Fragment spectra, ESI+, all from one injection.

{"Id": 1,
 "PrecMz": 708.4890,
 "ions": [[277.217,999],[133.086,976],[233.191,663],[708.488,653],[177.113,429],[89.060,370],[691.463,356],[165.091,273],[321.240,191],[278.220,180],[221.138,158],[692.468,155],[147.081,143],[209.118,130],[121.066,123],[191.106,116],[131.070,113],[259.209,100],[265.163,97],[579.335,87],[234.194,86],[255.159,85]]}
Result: [M+NH4]+ of C36H66O12; a weak lead is Octoxynol-11, CC(C)(C)CC(C)(C)c1ccc(OCCOCCOCCOCCOCCOCCOCCOCCOCCOCCOCCO)cc1 or something close to it. Confidence 0.51. It comes off at 9.9 min.
Fragment ions: 89.060 = C4H9O2+ | 121.066 = C8H9O+ | 191.106 = C12H15O2+ | 209.118 = C12H17O3+ | 255.159 = C14H23O4+ | 277.217 = C18H29O2+ | 579.335 = C28H51O12+ (loss of C8H19N) | 691.463 = C36H67O12+ (loss of NH3) | 708.488 = precursor
Possible structures for C36H66O12 [M+NH4]+ (probability): Octoxynol-11, CC(C)(C)CC(C)(C)c1ccc(OCCOCCOCCOCCOCCOCCOCCOCCOCCOCCOCCO)cc1: 0.31 | CCCCCCCCc1ccc(OCCOCCOCCOCCOCCOCCOCCOCCOCCOCCOCCO)cc1: 0.11 | none of these: 0.58

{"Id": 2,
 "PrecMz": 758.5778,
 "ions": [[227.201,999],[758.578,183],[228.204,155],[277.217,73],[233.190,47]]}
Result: [M+NH4]+ of C42H76O10; probably CCCCCCCCCCCC(=O)OCCOCCOCCOCCOCCOCCOCCOCCOc1ccc(CCCCCCCC)cc1 or a near isomer. Class: Benzene and substituted derivatives. Confidence 0.77. It comes off at 9.7 min.
Fragment ions: 227.201 = C14H27O2+ | 277.217 = C18H29O2+ | 758.578 = precursor
Possible structures for C42H76O10 [M+NH4]+ (probability): CCCCCCCCCCCC(=O)OCCOCCOCCOCCOCCOCCOCCOCCOc1ccc(CCCCCCCC)cc1: 0.77 | none of these: 0.23

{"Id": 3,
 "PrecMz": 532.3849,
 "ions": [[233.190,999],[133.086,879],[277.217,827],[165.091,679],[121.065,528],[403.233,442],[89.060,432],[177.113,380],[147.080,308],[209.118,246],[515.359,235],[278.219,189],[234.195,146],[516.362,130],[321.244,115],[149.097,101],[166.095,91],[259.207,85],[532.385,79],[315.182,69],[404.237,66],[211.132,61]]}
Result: [M+NH4]+ of C28H50O8, probably CC(C)(C)CC(C)(C)c1ccc(OCCOCCOCCOCCOCCOCCOCCO)cc1. Confidence 0.76. It comes off at 9.9 min.
Fragment ions: 121.065 = C8H9O+ | 149.097 = C10H13O+ | 209.118 = C12H17O3+ | 211.132 = C12H19O3+ | 259.207 = C18H27O+ | 277.217 = C18H29O2+ (piece *CCOCCOc1ccc(C(C)(C)CC(C)(C)C)cc1) | 315.182 = C16H27O6+ | 403.233 = C20H35O8+ (piece *c1ccc(OCCOCCOCCOCCOCCOCCOCCO)cc1) | 515.359 = C28H51O8+ (loss of NH3) | 532.385 = precursor
Possible structures for C28H50O8 [M+NH4]+ (probability): CC(C)(C)CC(C)(C)c1ccc(OCCOCCOCCOCCOCCOCCOCCO)cc1: 0.76 | none of these: 0.24

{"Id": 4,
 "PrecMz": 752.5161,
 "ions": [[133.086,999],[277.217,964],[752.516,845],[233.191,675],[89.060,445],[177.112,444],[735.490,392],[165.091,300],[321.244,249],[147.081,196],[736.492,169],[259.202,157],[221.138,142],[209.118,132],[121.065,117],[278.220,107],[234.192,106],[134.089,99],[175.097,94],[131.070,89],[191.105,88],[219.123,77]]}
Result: [M+NH4]+ of C38H70O13; a weak lead is CC(C)(C)CC(C)(C)c1ccc(OCCOCCOCCOCCOCCOCCOCCOCCOCCOCCOCCOCCO)cc1 or something close to it. Confidence 0.52. It comes off at 10.0 min.
Fragment ions: 89.060 = C4H9O2+ | 121.065 = C8H9O+ | 209.118 = C12H17O3+ | 219.123 = C10H19O5+ | 277.217 = C18H29O2+ | 321.244 = C20H33O3+ | 735.490 = C38H71O13+ (loss of NH3) | 752.516 = precursor
Possible structures for C38H70O13 [M+NH4]+ (probability): CC(C)(C)CC(C)(C)c1ccc(OCCOCCOCCOCCOCCOCCOCCOCCOCCOCCOCCOCCO)cc1: 0.30 | CCCCCCCCc1ccc(OCCOCCOCCOCCOCCOCCOCCOCCOCCOCCOCCOCCO)cc1: 0.12 | none of these: 0.58

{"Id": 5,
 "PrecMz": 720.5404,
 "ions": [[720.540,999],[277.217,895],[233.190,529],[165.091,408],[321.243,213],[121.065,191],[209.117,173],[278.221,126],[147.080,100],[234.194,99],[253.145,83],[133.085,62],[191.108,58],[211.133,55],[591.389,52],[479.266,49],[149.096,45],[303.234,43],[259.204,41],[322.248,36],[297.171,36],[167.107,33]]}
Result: C42H74NO8+; most likely C42H70O8 as [M+NH4]+. No structure assigned. Confidence 0.84. It comes off at 9.6 min.
Fragment ions: 121.065 = C8H9O+ | 149.096 = C10H13O+ | 191.108 = C12H15O2+ | 209.117 = C12H17O3+ | 211.133 = C12H19O3+ | 253.145 = C14H21O4+ | 259.204 = C18H27O+ | 277.217 = C18H29O2+ | 297.171 = C16H25O5+ | 303.234 = C20H31O2+ | 321.243 = C20H33O3+ | 479.266 = C26H39O8+ | 591.389 = C34H55O8+ (loss of C8H19N) | 720.540 = precursor
Possible structures for C42H70O8 [M+NH4]+ (probability): CC(C)(C)CC(C)(C)c1ccc(OCCOCCOCCOCCOCCOCCOCCOc2ccc(C(C)(C)CC(C)(C)C)cc2)cc1 (in silico): 0.08 | CCCCCCCCc1ccc(OCCOCCOCCOCCOCCOCCOCCOc2ccc(CCCCCCCC)cc2)cc1: 0.07 | none of these: 0.85

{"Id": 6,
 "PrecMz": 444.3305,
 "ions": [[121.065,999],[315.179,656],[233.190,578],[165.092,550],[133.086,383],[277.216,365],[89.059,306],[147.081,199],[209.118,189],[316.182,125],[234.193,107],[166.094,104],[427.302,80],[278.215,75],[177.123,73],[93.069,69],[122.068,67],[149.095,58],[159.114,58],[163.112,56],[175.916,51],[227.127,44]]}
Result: Tentatively CC(C)(C)CC(C)(C)c1ccc(OCCOCCOCCOCCOCCO)cc1 (C24H42O6, [M+NH4]+). Class: Benzene and substituted derivatives. Confidence 0.67. It comes off at 10.2 min.
Fragment ions: 93.069 = C7H9+ | 121.065 = C8H9O+ | 149.095 = C10H13O+ | 163.112 = C11H15O+ | 209.118 = C12H17O3+ | 227.127 = C12H19O4+ | 315.179 = C16H27O6+ (loss of C8H19N)
Possible structures for C24H42O6 [M+NH4]+ (probability): CC(C)(C)CC(C)(C)c1ccc(OCCOCCOCCOCCOCCO)cc1: 0.67 | CCCCCC(C)(C)c1ccc(OCCOCCOCCOCCOCCO)cc1: 0.04 | none of these: 0.29

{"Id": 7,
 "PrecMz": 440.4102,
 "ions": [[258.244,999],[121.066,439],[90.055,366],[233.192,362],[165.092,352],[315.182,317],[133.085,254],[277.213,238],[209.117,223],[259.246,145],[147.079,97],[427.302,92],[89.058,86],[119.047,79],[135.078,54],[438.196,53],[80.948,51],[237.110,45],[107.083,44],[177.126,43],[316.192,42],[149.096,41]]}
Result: Formula candidates: C27H54NO3+ (47% of fragment height). Top candidate: [M+H]+ of C27H53NO3. If C27H54NO3+: fragments: 258.244 C15H32NO2+, 149.096 C10H13O+, 121.066 C8H9O+, 90.055 C3H8NO2+. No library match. It comes off at 10.1 min.

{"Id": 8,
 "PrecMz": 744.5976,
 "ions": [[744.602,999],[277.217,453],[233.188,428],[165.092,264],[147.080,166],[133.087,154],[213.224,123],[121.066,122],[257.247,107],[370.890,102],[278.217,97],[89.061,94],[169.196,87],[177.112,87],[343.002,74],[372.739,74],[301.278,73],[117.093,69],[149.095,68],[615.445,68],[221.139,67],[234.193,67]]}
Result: By mass alone: 169.196 C12H25+, 117.093 C6H13O2+, 89.061 C4H9O2+. No confident formula. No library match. It comes off at 10.2 min.

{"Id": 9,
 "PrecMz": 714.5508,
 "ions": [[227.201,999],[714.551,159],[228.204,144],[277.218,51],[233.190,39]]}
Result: [M+NH4]+ of C40H72O9; probably CCCCCCCCCCCC(=O)OCCOCCOCCOCCOCCOCCOCCOc1ccc(CCCCCCCC)cc1 or a near isomer. Confidence 0.72. It comes off at 9.8 min.
Fragment ions: 227.201 = C14H27O2+ | 277.218 = C18H29O2+ | 714.551 = precursor
Possible structures for C40H72O9 [M+NH4]+ (probability): CCCCCCCCCCCC(=O)OCCOCCOCCOCCOCCOCCOCCOc1ccc(CCCCCCCC)cc1: 0.72 | none of these: 0.28

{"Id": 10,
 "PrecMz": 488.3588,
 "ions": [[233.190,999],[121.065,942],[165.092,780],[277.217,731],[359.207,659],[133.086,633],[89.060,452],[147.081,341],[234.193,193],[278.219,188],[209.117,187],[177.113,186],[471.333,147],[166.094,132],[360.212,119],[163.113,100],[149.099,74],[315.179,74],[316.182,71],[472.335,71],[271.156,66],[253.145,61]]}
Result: [M+NH4]+ of C26H46O7; a weak lead is CC(C)(C)CC(C)(C)c1ccc(OCCOCCOCCOCCOCCOCCO)cc1 or something close to it. Confidence 0.52. It comes off at 10.0 min.
Fragment ions: 121.065 = C8H9O+ | 163.113 = C11H15O+ | 209.117 = C12H17O3+ | 253.145 = C14H21O4+ | 271.156 = C14H23O5+ | 315.179 = C16H27O6+ (loss of C10H23NO) | 359.207 = C18H31O7+ (loss of C8H19N) | 471.333 = C26H47O7+ (loss of NH3)
Possible structures for C26H46O7 [M+NH4]+ (probability): CC(C)(C)CC(C)(C)c1ccc(OCCOCCOCCOCCOCCOCCO)cc1: 0.40 | none of these: 0.60

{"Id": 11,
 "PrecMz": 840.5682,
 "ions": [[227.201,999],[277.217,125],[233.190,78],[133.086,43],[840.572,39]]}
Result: C42H82NO15+; most likely C42H78O15 as [M+NH4]+. No structure assigned. This scan alone may not settle the call. Confidence 0.86. It comes off at 9.7 min.
Fragment ions: 227.201 = C14H27O2+ | 277.217 = C18H29O2+ | 840.572 = precursor
Possible structures for C42H78O15 [M+NH4]+ (probability): Triton X-100.14, CC(C)(C)CC(C)(C)c1ccc(OCCOCCOCCOCCOCCOCCOCCOCCOCCOCCOCCOCCOCCOCCO)cc1: 0.30 | CCCCCCCCc1ccc(OCCOCCOCCOCCOCCOCCOCCOCCOCCOCCOCCOCCOCCOCCO)cc1: 0.09 | none of these: 0.61

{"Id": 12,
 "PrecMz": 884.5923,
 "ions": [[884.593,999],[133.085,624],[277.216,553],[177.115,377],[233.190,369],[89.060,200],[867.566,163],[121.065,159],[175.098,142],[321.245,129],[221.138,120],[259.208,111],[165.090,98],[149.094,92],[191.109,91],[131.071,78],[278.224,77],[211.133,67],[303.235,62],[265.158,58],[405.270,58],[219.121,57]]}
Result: Ion formula probably C44H86NO16+. Confidence 0.72. It comes off at 9.8 min.
Fragment ions: 89.060 = C4H9O2+ | 121.065 = C8H9O+ | 191.109 = C12H15O2+ | 211.133 = C12H19O3+ | 259.208 = C18H27O+ | 265.158 = C19H21O+ | 277.216 = C18H29O2+ | 303.235 = C20H31O2+ | 867.566 = C44H83O16+ (loss of NH3) | 884.593 = precursor

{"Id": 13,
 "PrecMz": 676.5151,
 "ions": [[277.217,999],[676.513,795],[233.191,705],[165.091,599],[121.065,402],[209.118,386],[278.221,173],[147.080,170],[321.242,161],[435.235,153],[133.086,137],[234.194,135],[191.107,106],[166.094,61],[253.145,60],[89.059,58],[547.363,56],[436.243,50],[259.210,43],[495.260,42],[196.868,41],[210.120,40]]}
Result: C40H70NO7+; most likely C40H66O7 as [M+NH4]+. No structure assigned. Confidence 0.84. It comes off at 9.7 min.
Fragment ions: 121.065 = C8H9O+ | 191.107 = C12H15O2+ | 209.118 = C12H17O3+ | 253.145 = C14H21O4+ | 277.217 = C18H29O2+ | 321.242 = C20H33O3+ | 435.235 = C24H35O7+ | 547.363 = C32H51O7+ (loss of C8H19N) | 676.513 = precursor
Possible structures for C40H66O7 [M+NH4]+ (probability): CCCCCCCCc1ccc(OCCOCCOCCOCCOCCOCCOc2ccc(CCCCCCCC)cc2)cc1: 0.08 | CC(C)(C)CC(C)(C)c1ccc(OCCOCCOCCOCCOCCOCCOc2ccc(C(C)(C)CC(C)(C)C)cc2)cc1 (in silico): 0.06 | none of these: 0.86

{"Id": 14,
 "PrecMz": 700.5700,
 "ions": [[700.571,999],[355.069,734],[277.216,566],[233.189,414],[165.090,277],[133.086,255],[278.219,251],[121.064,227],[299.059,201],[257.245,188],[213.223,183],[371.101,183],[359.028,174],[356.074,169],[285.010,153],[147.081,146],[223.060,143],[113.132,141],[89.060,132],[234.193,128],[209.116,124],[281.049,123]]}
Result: By mass alone: 113.132 C8H17+, 89.060 C4H9O2+. No confident formula. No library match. It comes off at 10.2 min.

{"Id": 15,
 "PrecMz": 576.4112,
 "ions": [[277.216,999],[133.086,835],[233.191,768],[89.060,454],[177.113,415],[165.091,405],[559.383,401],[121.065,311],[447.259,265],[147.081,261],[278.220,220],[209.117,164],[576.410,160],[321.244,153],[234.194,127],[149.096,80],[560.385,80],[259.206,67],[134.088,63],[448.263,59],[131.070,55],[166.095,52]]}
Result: [M+NH4]+ of C30H54O9; a weak lead is Anapoe-X-114, CC(C)(C)CC(C)(C)c1ccc(OCCOCCOCCOCCOCCOCCOCCOCCO)cc1 or something close to it. Confidence 0.52. It comes off at 9.9 min.
Fragment ions: 89.060 = C4H9O2+ | 121.065 = C8H9O+ | 149.096 = C10H13O+ | 209.117 = C12H17O3+ | 259.206 = C18H27O+ | 277.216 = C18H29O2+ | 447.259 = C22H39O9+ (loss of C8H19N) | 559.383 = C30H55O9+ (loss of NH3) | 576.410 = precursor
Possible structures for C30H54O9 [M+NH4]+ (probability): Anapoe-X-114, CC(C)(C)CC(C)(C)c1ccc(OCCOCCOCCOCCOCCOCCOCCOCCO)cc1: 0.32 | CCCCCCCCc1ccc(OCCOCCOCCOCCOCCOCCOCCOCCO)cc1: 0.11 | none of these: 0.57

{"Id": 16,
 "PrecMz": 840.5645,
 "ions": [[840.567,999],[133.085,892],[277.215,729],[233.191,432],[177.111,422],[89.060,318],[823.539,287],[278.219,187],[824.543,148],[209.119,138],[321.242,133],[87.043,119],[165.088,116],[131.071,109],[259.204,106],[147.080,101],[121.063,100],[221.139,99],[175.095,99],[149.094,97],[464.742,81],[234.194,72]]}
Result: [M+NH4]+ of C42H78O15; a weak lead is Triton X-100.14, CC(C)(C)CC(C)(C)c1ccc(OCCOCCOCCOCCOCCOCCOCCOCCOCCOCCOCCOCCOCCOCCO)cc1 or something close to it. Confidence 0.50. It comes off at 10.2 min.
Fragment ions: 87.043 = C4H7O2+ | 89.060 = C4H9O2+ | 209.119 = C12H17O3+ | 277.215 = C18H29O2+ | 321.242 = C20H33O3+ | 823.539 = C42H79O15+ (loss of NH3) | 824.543 = C41H78NO15+ (loss of CH4) | 840.567 = precursor
Possible structures for C42H78O15 [M+NH4]+ (probability): Triton X-100.14, CC(C)(C)CC(C)(C)c1ccc(OCCOCCOCCOCCOCCOCCOCCOCCOCCOCCOCCOCCOCCOCCO)cc1: 0.24 | CCCCCCCCc1ccc(OCCOCCOCCOCCOCCOCCOCCOCCOCCOCCOCCOCCOCCOCCO)cc1: 0.11 | none of these: 0.65

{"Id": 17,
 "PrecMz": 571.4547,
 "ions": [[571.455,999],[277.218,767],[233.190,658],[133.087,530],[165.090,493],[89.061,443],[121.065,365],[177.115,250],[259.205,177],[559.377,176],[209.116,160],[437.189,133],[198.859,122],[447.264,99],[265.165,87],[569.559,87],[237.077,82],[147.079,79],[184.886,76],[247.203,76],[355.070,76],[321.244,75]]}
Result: By mass alone: 89.061 C4H9O2+. Formula candidates: C31H64NaO7+ (69% of fragment height). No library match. It comes off at 10.0 min.

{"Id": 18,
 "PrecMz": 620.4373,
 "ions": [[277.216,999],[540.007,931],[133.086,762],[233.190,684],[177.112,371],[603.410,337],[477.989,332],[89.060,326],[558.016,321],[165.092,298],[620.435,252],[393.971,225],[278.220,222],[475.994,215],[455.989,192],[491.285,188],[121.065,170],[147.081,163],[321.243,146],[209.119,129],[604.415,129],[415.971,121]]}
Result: [M+NH4]+ of C32H58O10; a weak lead is CCCCCCCCc1ccc(OCCOCCOCCOCCOCCOCCOCCOCCOCCO)cc1 or something close to it. Class: Benzene and substituted derivatives. Confidence 0.52. It comes off at 9.9 min.
Fragment ions: 89.060 = C4H9O2+ | 121.065 = C8H9O+ | 209.119 = C12H17O3+ | 277.216 = C18H29O2+ | 321.243 = C20H33O3+ | 491.285 = C24H43O10+ (loss of C8H19N) | 603.410 = C32H59O10+ (loss of NH3) | 620.435 = precursor
Possible structures for C32H58O10 [M+NH4]+ (probability): Igepal CA, CC(C)(C)CC(C)(C)c1ccc(OCCOCCOCCOCCOCCOCCOCCOCCOCCO)cc1: 0.30 | CCCCCCCCc1ccc(OCCOCCOCCOCCOCCOCCOCCOCCOCCO)cc1: 0.13 | CC(C)CCCCCc1ccc(OCCOCCOCCOCCOCCOCCOCCOCCOCCO)cc1: 0.04 | none of these: 0.53

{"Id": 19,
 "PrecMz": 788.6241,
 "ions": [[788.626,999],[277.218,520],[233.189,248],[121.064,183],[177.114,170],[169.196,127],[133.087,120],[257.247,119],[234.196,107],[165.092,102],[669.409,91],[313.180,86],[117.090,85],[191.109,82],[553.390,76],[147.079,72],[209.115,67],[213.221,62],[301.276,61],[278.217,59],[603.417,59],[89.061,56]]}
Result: By mass alone: 169.196 C12H25+, 89.061 C4H9O2+. No confident formula. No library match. It comes off at 10.1 min.

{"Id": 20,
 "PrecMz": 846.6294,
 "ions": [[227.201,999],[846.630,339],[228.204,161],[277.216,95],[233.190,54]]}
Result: [M+NH4]+ of C46H84O12; probably CCCCCCCCCCCC(=O)OCCOCCOCCOCCOCCOCCOCCOCCOCCOCCOc1ccc(CCCCCCCC)cc1 or a near isomer. Confidence 0.75. It comes off at 9.6 min.
Fragment ions: 227.201 = C14H27O2+ | 277.216 = C18H29O2+ | 846.630 = precursor
Possible structures for C46H84O12 [M+NH4]+ (probability): CCCCCCCCCCCC(=O)OCCOCCOCCOCCOCCOCCOCCOCCOCCOCCOc1ccc(CCCCCCCC)cc1: 0.75 | none of these: 0.25

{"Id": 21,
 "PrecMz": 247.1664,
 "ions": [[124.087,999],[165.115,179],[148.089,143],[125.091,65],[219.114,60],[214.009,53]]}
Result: Ion formula probably C12H19N6+. Confidence 0.74. It comes off at 9.8 min.
Fragment ions: 124.087 = C6H10N3+ (loss of C6H9N3) | 165.115 = C8H13N4+ (loss of C4H6N2)

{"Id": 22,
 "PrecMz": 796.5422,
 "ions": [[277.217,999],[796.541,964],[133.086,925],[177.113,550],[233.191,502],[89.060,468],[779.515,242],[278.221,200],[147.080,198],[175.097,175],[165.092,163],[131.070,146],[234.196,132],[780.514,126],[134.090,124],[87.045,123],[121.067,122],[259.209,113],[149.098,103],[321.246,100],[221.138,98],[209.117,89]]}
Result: [M+NH4]+ of C40H74O14; a weak lead is Triton X-100.13, CC(C)(C)CC(C)(C)c1ccc(OCCOCCOCCOCCOCCOCCOCCOCCOCCOCCOCCOCCOCCO)cc1 or something close to it. Confidence 0.52. It comes off at 10.1 min.
Fragment ions: 87.045 = C4H7O2+ | 89.060 = C4H9O2+ | 149.098 = C10H13O+ | 209.117 = C12H17O3+ | 277.217 = C18H29O2+ | 779.515 = C40H75O14+ (loss of NH3) | 780.514 = C39H74NO14+ (loss of CH4) | 796.541 = precursor
Possible structures for C40H74O14 [M+NH4]+ (probability): Triton X-100.13, CC(C)(C)CC(C)(C)c1ccc(OCCOCCOCCOCCOCCOCCOCCOCCOCCOCCOCCOCCOCCO)cc1: 0.33 | CCCCCCCCc1ccc(OCCOCCOCCOCCOCCOCCOCCOCCOCCOCCOCCOCCOCCO)cc1: 0.11 | none of these: 0.56

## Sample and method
Mass spectrometer: maXis
Study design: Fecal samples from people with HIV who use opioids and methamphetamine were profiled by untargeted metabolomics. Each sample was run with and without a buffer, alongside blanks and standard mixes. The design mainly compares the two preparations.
Run type: blank
Method: C18 RP-UHPLC, Bruker maXis Impact
Title: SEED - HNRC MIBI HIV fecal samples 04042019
